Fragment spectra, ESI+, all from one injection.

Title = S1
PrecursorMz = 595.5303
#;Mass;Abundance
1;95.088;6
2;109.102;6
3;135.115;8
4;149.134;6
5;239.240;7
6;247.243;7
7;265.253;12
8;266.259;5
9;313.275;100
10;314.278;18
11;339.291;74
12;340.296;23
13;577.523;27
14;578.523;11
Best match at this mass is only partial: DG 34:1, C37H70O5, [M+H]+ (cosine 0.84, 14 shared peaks). Candidate ion formulas, none certain: C37H71O5+, score 0.95. Top candidate: [M+H]+ of C37H70O5. Assuming C37H71O5+: fragments: 577.523 C37H69O4+, 339.291 C21H39O3+, 313.275 C19H37O3+, 265.253 C18H33O+, 247.243 C18H31+, 149.134 C11H17+, 109.102 C8H13+. tR 664 s.

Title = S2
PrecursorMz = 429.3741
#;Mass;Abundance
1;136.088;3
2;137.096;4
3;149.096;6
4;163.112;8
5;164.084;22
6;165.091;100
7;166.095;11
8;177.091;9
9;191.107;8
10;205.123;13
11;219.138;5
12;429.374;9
Ion C29H49O2+, likely [M+H]+ of C29H48O2; structure open. Likely class: Prenol lipids. tR 668 s.
Assigned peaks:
- 137.096 = C9H13O+
- 149.096 = C10H13O+
- 163.112 = C11H15O+
- 164.084 = C10H12O2+•
- 165.091 = C10H13O2+
- 177.091 = C11H13O2+
- 191.107 = C12H15O2+
- 205.123 = C13H17O2+
- 219.138 = C14H19O2+
- 429.374 = C29H49O2+ (precursor)
Chance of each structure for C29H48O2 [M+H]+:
- C=C(C)CCCC(C)CCCC(C)CCCC1(C)CCc2c(C)c(O)c(C)c(C)c2O1 (0.30)
- C=C(C)C(CCC(C)CCCC(C)C)CCC1(C)CCc2c(C)c(O)c(C)c(C)c2O1 (0.03)
- other (0.67)

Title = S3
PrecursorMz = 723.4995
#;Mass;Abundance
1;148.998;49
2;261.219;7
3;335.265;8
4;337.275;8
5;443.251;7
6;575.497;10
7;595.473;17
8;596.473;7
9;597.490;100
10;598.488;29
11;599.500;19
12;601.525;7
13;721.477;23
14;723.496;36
Best ion formula, uncertain: C39H73NaO8P+. Another ion of the same compound would help confirm this. tR 686 s.
Assigned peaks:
- 148.998 = C2H7NaO4P+
- 261.219 = C16H30NaO+
- 337.275 = C21H37O3+
- 599.500 = C37H68NaO4+
- 723.496 = C39H73NaO8P+ (precursor)

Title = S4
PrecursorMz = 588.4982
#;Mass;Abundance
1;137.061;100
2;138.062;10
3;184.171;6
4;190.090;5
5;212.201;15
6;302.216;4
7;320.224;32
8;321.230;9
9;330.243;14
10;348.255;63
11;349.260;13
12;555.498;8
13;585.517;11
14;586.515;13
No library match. Candidate ion formulas, none certain: C37H66NO4+, score 0.24. tR 692 s.

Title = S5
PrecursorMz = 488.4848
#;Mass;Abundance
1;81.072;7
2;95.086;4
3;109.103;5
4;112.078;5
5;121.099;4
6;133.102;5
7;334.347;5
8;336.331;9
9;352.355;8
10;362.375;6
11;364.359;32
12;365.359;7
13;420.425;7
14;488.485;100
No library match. Candidate ion formulas, none certain: C33H62NO+, score 0.12. Low-mass fragments fit 133.102 C10H13+, 95.086 C7H11+. tR 704 s.

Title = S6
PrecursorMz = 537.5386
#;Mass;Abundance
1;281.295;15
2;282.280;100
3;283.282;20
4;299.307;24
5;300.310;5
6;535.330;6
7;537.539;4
[M+H]+ of C34H68N2O2; a weak lead is N-[2-(hexadecanoylamino)ethyl]hexadecanamide, CCCCCCCCCCCCCCCC(=O)NCCNC(=O)CCCCCCCCCCCCCCC or something close to it. Likely class: Fatty Acyls. tR 718 s.
Assigned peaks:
- 281.295 = C18H37N2+
- 282.280 = C18H36NO+
- 299.307 = C18H39N2O+
- 537.539 = C34H69N2O2+ (precursor)
Chance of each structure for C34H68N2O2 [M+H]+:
- N-[2-(hexadecanoylamino)ethyl]hexadecanamide, CCCCCCCCCCCCCCCC(=O)NCCNC(=O)CCCCCCCCCCCCCCC (0.68)
- other (0.32)

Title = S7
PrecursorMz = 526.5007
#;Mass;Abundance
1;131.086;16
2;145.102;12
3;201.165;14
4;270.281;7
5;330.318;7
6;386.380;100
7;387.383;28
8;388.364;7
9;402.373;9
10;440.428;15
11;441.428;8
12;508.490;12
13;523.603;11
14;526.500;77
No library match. Candidate ion formulas, none certain: C36H64NO+, score 0.86. Top candidate: [M+H]+ of C36H63NO. Assuming C36H64NO+: main product ions: 508.490 C36H62N+, 440.428 C31H54N+, 402.373 C27H48NO+, 386.380 C27H48N+, 330.318 C23H40N+, 270.281 C17H36NO+, 201.165 C15H21+, 145.102 C11H13+, 131.086 C10H11+. Neutral losses: H2O to 508.490. tR 719 s.

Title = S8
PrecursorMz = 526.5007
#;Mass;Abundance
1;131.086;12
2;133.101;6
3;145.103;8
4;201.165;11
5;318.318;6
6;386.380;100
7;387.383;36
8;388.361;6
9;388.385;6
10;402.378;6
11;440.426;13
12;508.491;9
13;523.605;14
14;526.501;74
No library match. No formula scored well. Low-mass fragments fit 133.101 C10H13+, 131.086 C10H11+. tR 721 s.

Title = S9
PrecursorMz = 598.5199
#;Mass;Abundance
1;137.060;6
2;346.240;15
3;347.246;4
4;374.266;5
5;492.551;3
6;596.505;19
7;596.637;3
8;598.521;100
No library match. Candidate ion formulas, none certain: C39H68NO3+, score 0.60. Top candidate: [M+H]+ of C39H67NO3. tR 758 s.

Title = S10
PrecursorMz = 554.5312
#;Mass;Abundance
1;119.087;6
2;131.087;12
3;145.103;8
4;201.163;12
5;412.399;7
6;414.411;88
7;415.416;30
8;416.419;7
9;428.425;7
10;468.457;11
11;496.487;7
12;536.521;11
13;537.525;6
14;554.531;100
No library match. No formula scored well. Neutral losses: H2O to 536.521. tR 774 s.

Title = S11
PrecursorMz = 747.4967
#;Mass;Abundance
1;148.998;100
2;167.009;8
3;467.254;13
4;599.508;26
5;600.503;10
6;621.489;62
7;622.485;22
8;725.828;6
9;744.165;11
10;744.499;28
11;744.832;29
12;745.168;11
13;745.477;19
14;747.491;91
Ion C41H73NaO8P+, likely [M+Na]+ of C41H73O8P; structure open. tR 776 s.
Assigned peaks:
- 148.998 = C2H7NaO4P+
- 167.009 = C2H9NaO5P+
- 467.254 = C23H41NaO6P+
- 747.491 = C41H73NaO8P+ (precursor)
Chance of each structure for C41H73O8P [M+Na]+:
- CCCCCC=CCC=CCCCCCCCC(=O)OCC(COP(=O)(O)OCC)OC(=O)CCCCCCCC=CCC=CCCCCC (0.11)
- CCCCCC=CCC=CCC=CCC=CCCCC(=O)OC(COC(=O)CCCCCCCCCCCCCCC)COP(=O)(O)OCC (0.09)
- other (0.80)

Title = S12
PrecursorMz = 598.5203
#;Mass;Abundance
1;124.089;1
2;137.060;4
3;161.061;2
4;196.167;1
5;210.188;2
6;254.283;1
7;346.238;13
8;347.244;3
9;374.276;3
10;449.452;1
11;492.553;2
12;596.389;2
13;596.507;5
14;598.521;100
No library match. Candidate ion formulas, none certain: C39H68NO3+, score 0.39. tR 777 s.

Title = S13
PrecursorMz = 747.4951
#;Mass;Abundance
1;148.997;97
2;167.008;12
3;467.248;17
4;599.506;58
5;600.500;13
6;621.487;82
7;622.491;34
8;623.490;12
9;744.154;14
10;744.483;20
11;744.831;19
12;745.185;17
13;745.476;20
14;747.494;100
Ion C41H73NaO8P+, likely [M+Na]+ of C41H73O8P; structure open. A better scan would help confirm this. tR 777 s.
Assigned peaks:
- 148.997 = C2H7NaO4P+
- 167.008 = C2H9NaO5P+
- 599.506 = C39H67O4+
- 747.494 = C41H73NaO8P+ (precursor)
Chance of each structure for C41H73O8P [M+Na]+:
- CCCCCC=CCC=CCCCCCCCC(=O)OCC(COP(=O)(O)OCC)OC(=O)CCCCCCCC=CCC=CCCCCC (0.09)
- CCCCCC=CCC=CCC=CCC=CCCCC(=O)OC(COC(=O)CCCCCCCCCCCCCCC)COP(=O)(O)OCC (0.07)
- other (0.84)

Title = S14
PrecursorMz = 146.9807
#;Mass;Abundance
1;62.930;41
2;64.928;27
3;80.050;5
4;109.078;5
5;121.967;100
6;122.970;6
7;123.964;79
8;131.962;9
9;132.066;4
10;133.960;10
Likely inorganic or metal-containing ion. tR 786 s.

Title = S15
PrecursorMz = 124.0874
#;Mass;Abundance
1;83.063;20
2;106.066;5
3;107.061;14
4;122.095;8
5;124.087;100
Composition C6H10N3+; not identified further. A better scan would help confirm this. tR 788 s.

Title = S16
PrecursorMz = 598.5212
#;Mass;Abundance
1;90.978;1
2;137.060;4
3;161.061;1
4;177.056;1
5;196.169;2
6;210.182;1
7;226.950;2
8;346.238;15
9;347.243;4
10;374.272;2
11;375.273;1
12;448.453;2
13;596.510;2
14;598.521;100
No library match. Candidate ion formulas, none certain: C39H68NO3+, score 0.71. Assuming C39H68NO3+: fragments: 448.453 C30H58NO+, 346.238 C21H32NO3+, 196.169 C12H22NO+, 177.056 C10H9O3+, 161.061 C10H9O2+. tR 789 s.

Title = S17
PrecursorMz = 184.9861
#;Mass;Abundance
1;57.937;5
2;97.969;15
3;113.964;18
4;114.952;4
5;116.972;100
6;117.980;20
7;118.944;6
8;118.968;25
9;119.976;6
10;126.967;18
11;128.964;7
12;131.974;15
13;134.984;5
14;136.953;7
Likely inorganic or metal-containing ion. tR 795 s.

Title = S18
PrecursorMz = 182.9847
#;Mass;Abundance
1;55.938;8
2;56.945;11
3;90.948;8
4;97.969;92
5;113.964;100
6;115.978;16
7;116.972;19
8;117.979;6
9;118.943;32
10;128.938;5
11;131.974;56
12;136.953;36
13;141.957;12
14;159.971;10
Likely inorganic or metal-containing ion. tR 809 s.

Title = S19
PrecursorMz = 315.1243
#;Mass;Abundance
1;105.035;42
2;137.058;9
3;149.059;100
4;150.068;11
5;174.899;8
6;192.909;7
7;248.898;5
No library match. No formula scored well. tR 818 s.

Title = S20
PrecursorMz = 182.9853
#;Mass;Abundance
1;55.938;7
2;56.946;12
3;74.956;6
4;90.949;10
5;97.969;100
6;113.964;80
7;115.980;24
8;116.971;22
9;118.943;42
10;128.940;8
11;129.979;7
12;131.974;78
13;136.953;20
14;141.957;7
Likely inorganic or metal-containing ion. tR 819 s.

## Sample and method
Source given for the study: food metagenome
Mass spectrometer: maXis
Preparation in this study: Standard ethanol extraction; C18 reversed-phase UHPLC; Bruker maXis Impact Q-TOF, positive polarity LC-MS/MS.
Run details: method: C18 RP-UHPLC, positive mode LC-MS/MS, Bruker maXis Impact; material: raw ginger; extract: ethanol
Data set: GFOP - Food - Plate2 fruit vegetable
MassIVE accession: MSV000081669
